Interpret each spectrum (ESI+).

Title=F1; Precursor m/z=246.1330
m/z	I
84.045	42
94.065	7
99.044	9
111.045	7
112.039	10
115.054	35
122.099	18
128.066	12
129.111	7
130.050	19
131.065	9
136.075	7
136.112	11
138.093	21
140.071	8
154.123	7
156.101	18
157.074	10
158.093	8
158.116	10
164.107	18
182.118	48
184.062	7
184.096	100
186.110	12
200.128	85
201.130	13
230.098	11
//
Ion formula probably C11H20NO5+. Class: Carboxylic acids and derivatives. Confidence 0.52. RT = 0.4 min.
Peaks:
  84.045 = C4H6NO+
  94.065 = C6H8N+
  99.044 = C5H7O2+
  111.045 = C6H7O2+
  112.039 = C5H6NO2+
  115.054 = C9H7+
  130.050 = C5H8NO3+
  136.075 = C8H10NO+
  136.112 = C9H14N+
  138.093 = C8H12NO+
  140.071 = C7H10NO2+
  154.123 = C9H16NO+
  156.101 = C8H14NO2+
  164.107 = C10H14NO+
  182.118 = C10H16NO2+
  184.062 = C8H10NO4+
  184.096 = C9H14NO3+
  200.128 = C10H18NO3+

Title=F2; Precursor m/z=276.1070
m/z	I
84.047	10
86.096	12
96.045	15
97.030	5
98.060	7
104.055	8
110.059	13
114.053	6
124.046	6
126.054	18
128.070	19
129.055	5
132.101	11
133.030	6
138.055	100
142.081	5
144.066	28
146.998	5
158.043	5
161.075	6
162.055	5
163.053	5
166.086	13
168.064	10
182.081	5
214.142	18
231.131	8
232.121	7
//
Ion formula probably C11H18NO7+. Confidence 0.66. RT = 0.4 min.
Ranked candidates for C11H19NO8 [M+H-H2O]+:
  0.30 N-Acetylmuramic Acid, CC(=O)NC1C(O)OC(CO)C(O)C1OC(C)C(=O)O
  0.70 not listed
Peaks:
  86.096 = C5H12N+
  96.045 = C5H6NO+
  97.030 = C5H5O2+
  98.060 = C5H8NO+
  110.059 = C6H8NO+
  126.054 = C6H8NO2+
  128.070 = C6H10NO2+
  129.055 = C6H9O3+
  132.101 = C6H14NO2+
  138.055 = C7H8NO2+
  144.066 = C6H10NO3+
  162.055 = C9H8NO2+
  166.086 = C9H12NO2+
  182.081 = C9H12NO3+

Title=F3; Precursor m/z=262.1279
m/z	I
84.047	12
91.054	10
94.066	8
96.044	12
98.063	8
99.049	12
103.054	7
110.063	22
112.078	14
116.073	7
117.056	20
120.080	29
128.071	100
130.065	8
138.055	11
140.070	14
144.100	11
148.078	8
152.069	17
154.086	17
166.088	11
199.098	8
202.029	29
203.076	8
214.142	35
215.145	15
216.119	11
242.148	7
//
Ion formula probably C11H20NO6+. This scan alone may not settle the call. Confidence 0.78. RT = 0.5 min.
Ranked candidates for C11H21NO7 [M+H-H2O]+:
  0.11 COC1OC(C)C(NC(=O)C(O)CCO)C(O)C1O
  0.89 not listed
Peaks:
  91.054 = C7H7+
  94.066 = C6H8N+
  96.044 = C5H6NO+
  103.054 = C8H7+
  117.056 = C5H9O3+
  120.080 = C8H10N+
  128.071 = C6H10NO2+
  130.065 = C9H8N+
  138.055 = C7H8NO2+
  140.070 = C7H10NO2+
  154.086 = C8H12NO2+
  166.088 = C9H12NO2+
  199.098 = C10H15O4+

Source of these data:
Species: Mus musculus
MS platform: impact
Extract: methanol-water (1:1)
Health: healthy
Method: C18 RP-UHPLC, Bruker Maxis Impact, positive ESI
Material: caecum tissue
Data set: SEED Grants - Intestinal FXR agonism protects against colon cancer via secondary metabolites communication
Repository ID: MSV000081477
